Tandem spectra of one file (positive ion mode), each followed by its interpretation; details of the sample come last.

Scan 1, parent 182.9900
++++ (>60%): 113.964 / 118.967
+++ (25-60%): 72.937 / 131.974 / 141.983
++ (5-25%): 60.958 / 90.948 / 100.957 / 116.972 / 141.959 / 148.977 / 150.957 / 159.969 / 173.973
Reads as inorganic or metal-containing ion. Eluted at 400 s.

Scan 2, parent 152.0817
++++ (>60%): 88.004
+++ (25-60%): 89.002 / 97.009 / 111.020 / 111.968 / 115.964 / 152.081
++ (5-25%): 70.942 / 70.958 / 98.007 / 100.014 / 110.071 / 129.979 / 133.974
Best ion formula, uncertain: C7H10N3O+. Much of the strong signal is not assigned to this ion. Eluted at 402 s.

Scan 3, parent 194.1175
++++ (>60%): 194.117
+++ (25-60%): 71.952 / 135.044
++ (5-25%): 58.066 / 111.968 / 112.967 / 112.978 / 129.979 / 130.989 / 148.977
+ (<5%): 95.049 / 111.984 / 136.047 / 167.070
Ion C11H16NO2+, likely [M]+ of C11H16NO2; structure open. Eluted at 400 s.

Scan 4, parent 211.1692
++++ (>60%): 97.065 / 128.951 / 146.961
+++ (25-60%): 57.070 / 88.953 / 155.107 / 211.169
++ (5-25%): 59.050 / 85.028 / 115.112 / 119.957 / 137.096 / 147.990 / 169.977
Ion C13H23O2+, likely [M+H]+ of C13H22O2; structure open. Much of the strong signal is not assigned to this ion. Eluted at 407 s.

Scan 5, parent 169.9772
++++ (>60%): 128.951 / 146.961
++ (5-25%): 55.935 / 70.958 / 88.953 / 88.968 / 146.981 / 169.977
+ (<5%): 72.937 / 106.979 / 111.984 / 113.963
Reads as inorganic or metal-containing ion. Eluted at 406 s.

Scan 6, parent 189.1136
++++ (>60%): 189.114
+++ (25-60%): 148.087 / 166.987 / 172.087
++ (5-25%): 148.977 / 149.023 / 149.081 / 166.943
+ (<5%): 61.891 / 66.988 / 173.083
Composition C10H13N4+; not identified further. A better scan would help confirm this. Eluted at 392 s.

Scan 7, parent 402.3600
++++ (>60%): 283.263 [C18H35O2+ (C5H13NO2 lost)]
++ (5-25%): 284.265 / 402.358 [C23H48NO4+ (precursor)]
Tentatively 2-hexadecanoyloxyethyl-bis(2-hydroxyethyl)-methylazanium, CCCCCCCCCCCCCCCC(=O)OCC[N+](C)(CCO)CCO or a related isomer (C23H48NO4, [M]+). A better scan would help confirm this. Eluted at 418 s.
Chance of each structure: 0.62 2-hexadecanoyloxyethyl-bis(2-hydroxyethyl)-methylazanium, CCCCCCCCCCCCCCCC(=O)OCC[N+](C)(CCO)CCO as [M]+; 0.03 2-[2-[2-(methylamino)ethoxy]ethoxy]ethyl hexadecanoate, CCCCCCCCCCCCCCCC(=O)OCCOCCOCCNC as [M+H]+; 0.35 not listed

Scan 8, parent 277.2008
++++ (>60%): 59.050 [C3H7O+]
+++ (25-60%): 213.923
++ (5-25%): 57.070 [C4H9+] / 84.960 / 87.044 [C4H7O2+ (C10H22O3 lost)] / 92.095 / 230.955
+ (<5%): 50.915
Best ion formula, uncertain: C14H29O5+. Eluted at 403 s.

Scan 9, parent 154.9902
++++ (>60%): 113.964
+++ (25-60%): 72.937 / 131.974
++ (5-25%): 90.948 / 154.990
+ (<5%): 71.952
Reads as inorganic or metal-containing ion. Eluted at 414 s.

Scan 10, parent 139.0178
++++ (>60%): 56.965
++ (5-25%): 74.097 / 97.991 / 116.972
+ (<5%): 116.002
Reads as inorganic or metal-containing ion. Eluted at 405 s.

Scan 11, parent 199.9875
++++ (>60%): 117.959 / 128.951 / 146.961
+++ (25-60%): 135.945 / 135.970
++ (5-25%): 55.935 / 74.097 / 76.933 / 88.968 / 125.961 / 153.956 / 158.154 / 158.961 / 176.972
Reads as inorganic or metal-containing ion. Eluted at 393 s.

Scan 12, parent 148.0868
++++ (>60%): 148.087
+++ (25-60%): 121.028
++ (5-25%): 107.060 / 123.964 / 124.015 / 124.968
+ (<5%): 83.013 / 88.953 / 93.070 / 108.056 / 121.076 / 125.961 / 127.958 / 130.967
Composition C8H10N3+; not identified further. A better scan would help confirm this. Eluted at 395 s.

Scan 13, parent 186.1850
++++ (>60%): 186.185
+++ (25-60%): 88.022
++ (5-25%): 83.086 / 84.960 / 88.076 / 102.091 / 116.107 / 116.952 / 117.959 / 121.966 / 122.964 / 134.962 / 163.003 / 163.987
Ion C11H24NO+, likely [M+H]+ of C11H23NO; structure open. Eluted at 391 s.

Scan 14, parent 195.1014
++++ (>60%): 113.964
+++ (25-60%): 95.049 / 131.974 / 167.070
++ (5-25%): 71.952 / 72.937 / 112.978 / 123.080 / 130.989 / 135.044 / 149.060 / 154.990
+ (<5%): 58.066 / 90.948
Ion C11H15O3+, likely [M+H]+ of C11H14O3; structure open. Much of the strong signal is not assigned to this ion. Eluted at 394 s.

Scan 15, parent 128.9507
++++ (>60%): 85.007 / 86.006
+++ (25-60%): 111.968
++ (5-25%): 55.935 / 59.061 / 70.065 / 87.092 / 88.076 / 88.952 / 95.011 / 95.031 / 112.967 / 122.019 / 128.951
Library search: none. Formula: undetermined. Eluted at 402 s.

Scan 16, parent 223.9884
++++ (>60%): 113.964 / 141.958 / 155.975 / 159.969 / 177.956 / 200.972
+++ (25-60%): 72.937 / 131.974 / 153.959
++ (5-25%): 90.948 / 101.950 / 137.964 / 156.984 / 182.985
Reads as inorganic or metal-containing ion. Eluted at 414 s.

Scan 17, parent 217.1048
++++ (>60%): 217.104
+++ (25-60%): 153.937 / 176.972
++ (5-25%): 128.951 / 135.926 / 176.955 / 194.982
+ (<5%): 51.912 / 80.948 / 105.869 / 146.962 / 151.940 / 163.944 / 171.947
Reads as inorganic or metal-containing ion. Eluted at 417 s.

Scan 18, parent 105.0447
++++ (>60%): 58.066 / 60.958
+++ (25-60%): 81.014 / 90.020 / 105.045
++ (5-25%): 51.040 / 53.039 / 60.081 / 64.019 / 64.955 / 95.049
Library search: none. Formula: undetermined. Eluted at 403 s.

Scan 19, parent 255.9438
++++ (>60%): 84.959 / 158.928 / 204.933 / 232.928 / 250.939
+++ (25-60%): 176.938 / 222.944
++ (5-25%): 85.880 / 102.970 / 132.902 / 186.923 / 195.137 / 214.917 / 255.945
Reads as inorganic or metal-containing ion. Eluted at 391 s.

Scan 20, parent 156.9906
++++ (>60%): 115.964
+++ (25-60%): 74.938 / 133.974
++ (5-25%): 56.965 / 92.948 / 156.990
Reads as inorganic or metal-containing ion. Eluted at 416 s.

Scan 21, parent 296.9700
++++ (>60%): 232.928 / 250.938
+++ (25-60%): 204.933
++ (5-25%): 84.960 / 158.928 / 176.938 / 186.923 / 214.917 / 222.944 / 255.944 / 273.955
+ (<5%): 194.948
Reads as inorganic or metal-containing ion. Eluted at 410 s.

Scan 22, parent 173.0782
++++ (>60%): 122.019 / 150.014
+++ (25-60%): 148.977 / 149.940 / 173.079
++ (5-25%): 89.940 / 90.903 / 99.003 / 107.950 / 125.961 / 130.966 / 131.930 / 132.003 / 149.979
Best ion formula, uncertain: C6H14NaO4+. The call may need more than this one scan. Much of the strong signal is not assigned to this ion. Eluted at 418 s.

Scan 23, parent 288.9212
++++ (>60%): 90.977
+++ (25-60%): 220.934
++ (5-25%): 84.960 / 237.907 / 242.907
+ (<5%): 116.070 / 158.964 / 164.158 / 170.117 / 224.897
Reads as inorganic or metal-containing ion. Eluted at 399 s.

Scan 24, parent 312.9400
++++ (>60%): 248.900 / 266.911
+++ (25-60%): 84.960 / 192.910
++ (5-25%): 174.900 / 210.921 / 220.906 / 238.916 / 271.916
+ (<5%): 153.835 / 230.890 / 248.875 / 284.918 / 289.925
Reads as inorganic or metal-containing ion. Eluted at 408 s.

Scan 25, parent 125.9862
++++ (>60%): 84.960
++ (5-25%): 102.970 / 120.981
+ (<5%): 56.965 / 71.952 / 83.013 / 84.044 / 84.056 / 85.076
Likely calcium adduct ion: CaC3H4NO2+. Eluted at 415 s.

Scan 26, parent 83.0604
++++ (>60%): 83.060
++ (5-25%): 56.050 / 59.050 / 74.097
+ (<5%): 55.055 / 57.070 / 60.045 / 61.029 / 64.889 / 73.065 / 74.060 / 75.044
Best ion formula, uncertain: C4H7N2+. Eluted at 393 s.

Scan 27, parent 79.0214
++++ (>60%): 63.998 / 79.021 [C2H7OS+ (precursor)]
++ (5-25%): 61.011 [C2H5S+ (H2O lost)] / 62.019
+ (<5%): 52.019
Best ion formula, uncertain: C2H7OS+. Eluted at 415 s.
Chance of each structure for C2H6OS [M+H]+: 0.41 Dimethyl sulfoxide, C[S+](C)[O-]; 0.04 2-Mercaptoethanol, OCCS; 0.55 not listed

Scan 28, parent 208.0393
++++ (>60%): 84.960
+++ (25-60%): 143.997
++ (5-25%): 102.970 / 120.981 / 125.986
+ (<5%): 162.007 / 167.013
Likely calcium adduct ion: CaC7H10N3O2+. Eluted at 404 s.

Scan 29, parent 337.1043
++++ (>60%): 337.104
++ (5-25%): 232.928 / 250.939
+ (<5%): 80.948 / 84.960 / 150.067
Best ion formula, uncertain: C18H18NaO5+. A better scan would help confirm this. Eluted at 408 s.

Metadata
Source given for the study: food fermentation metagenome
Acquired on: Q Exactive
Preparation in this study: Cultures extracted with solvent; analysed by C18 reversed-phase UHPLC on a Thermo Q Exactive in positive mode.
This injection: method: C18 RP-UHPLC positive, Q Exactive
Title: cheese cultures - Jan 2018
Accession: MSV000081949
